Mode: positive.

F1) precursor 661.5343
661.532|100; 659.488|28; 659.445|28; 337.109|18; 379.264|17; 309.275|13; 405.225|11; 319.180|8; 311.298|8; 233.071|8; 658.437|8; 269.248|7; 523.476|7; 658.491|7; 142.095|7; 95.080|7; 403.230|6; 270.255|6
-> No confident match or formula. Retention time: 10.0 min.

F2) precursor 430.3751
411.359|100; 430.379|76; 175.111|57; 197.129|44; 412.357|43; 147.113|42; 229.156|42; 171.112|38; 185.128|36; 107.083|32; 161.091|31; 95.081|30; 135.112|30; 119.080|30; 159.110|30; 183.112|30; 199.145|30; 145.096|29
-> Tentative composition C29H49O2+. What was isolated is the M+1 isotope of that ion. Retention time: 10.1 min.

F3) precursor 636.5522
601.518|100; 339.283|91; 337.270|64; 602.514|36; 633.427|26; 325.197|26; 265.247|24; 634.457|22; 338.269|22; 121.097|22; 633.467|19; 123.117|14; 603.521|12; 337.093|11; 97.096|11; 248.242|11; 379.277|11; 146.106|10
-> Ion formula C39H74NO5+; adduct and structure open. Retention time: 10.1 min.

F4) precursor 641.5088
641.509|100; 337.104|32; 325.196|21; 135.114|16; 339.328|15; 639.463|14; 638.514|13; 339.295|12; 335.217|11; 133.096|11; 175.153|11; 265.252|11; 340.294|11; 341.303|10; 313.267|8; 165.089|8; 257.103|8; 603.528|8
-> Tentative composition C39H70NaO5+. Another ion of the same compound would help confirm this. Retention time: 10.2 min.

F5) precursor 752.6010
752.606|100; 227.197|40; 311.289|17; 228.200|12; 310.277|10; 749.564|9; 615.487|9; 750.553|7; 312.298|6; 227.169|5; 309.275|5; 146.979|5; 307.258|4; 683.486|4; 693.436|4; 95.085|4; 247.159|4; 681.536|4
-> Low-mass fragments fit 95.085 C7H11+. Retention time: 10.5 min.

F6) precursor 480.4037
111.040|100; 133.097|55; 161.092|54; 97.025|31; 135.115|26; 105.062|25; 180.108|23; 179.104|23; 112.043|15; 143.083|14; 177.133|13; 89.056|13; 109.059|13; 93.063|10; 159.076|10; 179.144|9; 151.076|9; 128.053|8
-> Ion formula C29H54NO4+; adduct and structure open. A better scan would help confirm this. Some main peaks are unassigned, so the spectrum may be mixed. Retention time: 10.5 min.

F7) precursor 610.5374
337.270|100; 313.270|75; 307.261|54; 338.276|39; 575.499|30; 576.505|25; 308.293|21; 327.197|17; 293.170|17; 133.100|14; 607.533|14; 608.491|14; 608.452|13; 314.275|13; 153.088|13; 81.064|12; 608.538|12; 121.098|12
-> Ion formula C37H72NO5+; adduct and structure open. Some main peaks are unassigned, so the spectrum may be mixed. Retention time: 10.6 min.

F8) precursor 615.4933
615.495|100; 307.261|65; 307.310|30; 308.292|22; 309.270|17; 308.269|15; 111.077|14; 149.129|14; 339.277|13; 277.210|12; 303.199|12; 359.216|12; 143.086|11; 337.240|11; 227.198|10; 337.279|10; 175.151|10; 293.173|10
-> Ion formula C37H68NaO5+; adduct and structure open. Another ion of the same compound would help confirm this. Retention time: 10.6 min.

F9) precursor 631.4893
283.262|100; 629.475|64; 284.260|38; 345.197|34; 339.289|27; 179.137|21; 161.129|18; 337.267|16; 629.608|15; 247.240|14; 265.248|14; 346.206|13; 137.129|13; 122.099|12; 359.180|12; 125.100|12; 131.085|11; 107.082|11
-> Tentative composition C39H67O6+. A better scan would help confirm this. Retention time: 10.6 min.

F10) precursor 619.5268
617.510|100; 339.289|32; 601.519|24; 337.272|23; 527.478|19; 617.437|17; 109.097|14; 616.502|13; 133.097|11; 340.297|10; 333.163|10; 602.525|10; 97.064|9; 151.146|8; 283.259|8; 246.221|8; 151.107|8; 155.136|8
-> Ion formula C39H71O5+; adduct and structure open. Retention time: 10.7 min.

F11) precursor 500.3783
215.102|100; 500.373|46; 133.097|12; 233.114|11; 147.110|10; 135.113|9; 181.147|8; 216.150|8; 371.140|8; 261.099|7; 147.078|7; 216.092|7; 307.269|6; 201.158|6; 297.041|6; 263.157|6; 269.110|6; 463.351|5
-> Tentative composition C30H52NaO4+. What was isolated is the M+1 isotope of that ion. Retention time: 10.7 min.

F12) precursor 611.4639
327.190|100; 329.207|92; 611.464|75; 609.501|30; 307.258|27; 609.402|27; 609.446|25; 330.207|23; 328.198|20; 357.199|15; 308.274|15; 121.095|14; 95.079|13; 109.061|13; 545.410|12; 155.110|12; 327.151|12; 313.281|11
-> Unassigned. Retention time: 10.9 min.

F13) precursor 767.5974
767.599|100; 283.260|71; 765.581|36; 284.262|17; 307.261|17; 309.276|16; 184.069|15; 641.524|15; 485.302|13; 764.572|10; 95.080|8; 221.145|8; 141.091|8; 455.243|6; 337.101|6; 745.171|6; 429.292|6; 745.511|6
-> Low-mass fragments fit 141.091 C8H13O2+. Retention time: 11.1 min.

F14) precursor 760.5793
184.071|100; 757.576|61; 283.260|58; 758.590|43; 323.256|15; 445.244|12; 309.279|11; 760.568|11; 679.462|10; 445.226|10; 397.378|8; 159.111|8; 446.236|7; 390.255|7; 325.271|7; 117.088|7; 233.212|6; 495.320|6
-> Ion formula C42H83NO8P+; adduct and structure open. A better scan would help confirm this. Some main peaks are unassigned, so the spectrum may be mixed. Retention time: 11.3 min.

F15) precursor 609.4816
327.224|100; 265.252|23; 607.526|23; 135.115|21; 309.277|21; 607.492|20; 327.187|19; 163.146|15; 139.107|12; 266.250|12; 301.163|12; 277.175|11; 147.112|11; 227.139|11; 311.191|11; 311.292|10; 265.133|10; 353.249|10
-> Low-mass fragments fit 147.112 C6H15N2O2+. Retention time: 11.8 min.

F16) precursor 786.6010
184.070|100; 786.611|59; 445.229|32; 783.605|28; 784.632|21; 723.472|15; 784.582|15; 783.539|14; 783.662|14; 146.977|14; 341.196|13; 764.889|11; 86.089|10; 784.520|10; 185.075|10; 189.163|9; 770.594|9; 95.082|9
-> Tentative composition C44H85NO8P+. A better scan would help confirm this. Retention time: 11.9 min.

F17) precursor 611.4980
309.276|100 <C18H38NaO2+>; 301.177|22 <C17H26NaO3+>; 327.225|18; 310.280|12; 151.107|8; 311.293|5 <C20H39O2+>; 328.226|5; 247.236|5; 333.275|5 <C20H38NaO2+>; 179.100|5; 283.261|4 <C18H35O2+>; 329.238|4; 329.205|4; 107.085|4; 609.488|4; 325.209|4; 121.097|4; 221.136|3
-> Tentative composition C38H68NaO4+. A better scan would help confirm this. Estimated probability 0.73. Retention time: 12.0 min.
Structure candidates for C38H68O4 [M+Na]+, most likely first: CCC=CCC=CCC=CCCCCCCCC(=O)OC(CCCCCC)CCCCCCCCCCCCC(=O)O: 0.04; CCC=CCC=CCC=CCCCCCCCC(=O)OC(CCCCCCCC)CCCCCCCCCCC(=O)O: 0.04; 5-[(9Z,12Z,15Z)-octadeca-9,12,15-trienoyl]oxyicosanoic acid, CCC=CCC=CCC=CCCCCCCCC(=O)OC(CCCCCCCCCCCCCCC)CCCC(=O)O: 0.04; CCC=CCC=CCC=CCCCCCCCC(=O)OC(CCCCCCCCCC)CCCCCCCCC(=O)O: 0.03; CCC=CCC=CCC=CCCCCCCCC(=O)OC(CCCCCCC)CCCCCCCCCCCC(=O)O: 0.03; not listed: 0.82

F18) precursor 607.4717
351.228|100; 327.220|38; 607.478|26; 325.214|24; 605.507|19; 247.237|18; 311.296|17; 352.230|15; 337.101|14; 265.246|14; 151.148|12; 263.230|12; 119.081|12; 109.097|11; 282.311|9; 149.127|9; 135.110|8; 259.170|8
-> Low-mass fragments fit 151.148 C11H19+, 149.127 C6H17N2O2+, 119.081 C4H11N2O2+. Retention time: 12.0 min.

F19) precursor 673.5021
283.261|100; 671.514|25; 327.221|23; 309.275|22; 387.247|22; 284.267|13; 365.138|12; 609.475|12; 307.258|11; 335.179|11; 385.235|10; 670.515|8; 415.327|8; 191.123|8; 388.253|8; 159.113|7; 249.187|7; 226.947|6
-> Low-mass fragments fit 159.113 C7H15N2O2+. Retention time: 12.0 min.

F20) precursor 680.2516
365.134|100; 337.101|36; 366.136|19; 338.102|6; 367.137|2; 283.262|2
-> Candidate ion formulas, none certain: C30H43NNaO15+, score 0.31. Retention time: 12.3 min.

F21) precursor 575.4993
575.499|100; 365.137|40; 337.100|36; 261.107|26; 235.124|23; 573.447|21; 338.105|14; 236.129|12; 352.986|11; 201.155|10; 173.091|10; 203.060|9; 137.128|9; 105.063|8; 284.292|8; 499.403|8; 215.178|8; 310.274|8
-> Low-mass fragments fit 173.091 C7H13N2O3+. Retention time: 12.3 min.

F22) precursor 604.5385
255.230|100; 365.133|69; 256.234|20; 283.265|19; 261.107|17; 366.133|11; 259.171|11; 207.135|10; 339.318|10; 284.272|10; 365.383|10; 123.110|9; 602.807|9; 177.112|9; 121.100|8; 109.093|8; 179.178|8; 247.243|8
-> Unassigned. Retention time: 12.5 min.

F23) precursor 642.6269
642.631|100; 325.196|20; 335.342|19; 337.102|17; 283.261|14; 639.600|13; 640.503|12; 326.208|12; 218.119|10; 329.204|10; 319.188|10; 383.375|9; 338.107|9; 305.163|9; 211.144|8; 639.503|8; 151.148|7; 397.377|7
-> Low-mass fragments fit 151.148 C11H19+. Retention time: 12.7 min.

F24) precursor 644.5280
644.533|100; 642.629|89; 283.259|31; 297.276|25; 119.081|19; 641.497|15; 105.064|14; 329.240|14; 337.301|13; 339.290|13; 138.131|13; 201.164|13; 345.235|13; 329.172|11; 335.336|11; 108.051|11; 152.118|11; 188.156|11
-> Low-mass fragments fit 119.081 C4H11N2O2+. Retention time: 12.9 min.

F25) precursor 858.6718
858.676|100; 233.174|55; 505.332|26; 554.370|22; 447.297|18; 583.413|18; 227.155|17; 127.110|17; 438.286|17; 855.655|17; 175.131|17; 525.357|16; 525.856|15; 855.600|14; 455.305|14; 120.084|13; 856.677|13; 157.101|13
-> Low-mass fragments fit 157.101 C12H13+. Retention time: 13.0 min.

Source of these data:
Sample origin: Homo sapiens
Instrument: maXis
Study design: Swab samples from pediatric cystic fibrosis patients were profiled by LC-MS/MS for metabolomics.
Clinical group: pediatric cystic fibrosis
Method: maXis LC-MS/MS
Study: Pediatric CF samples
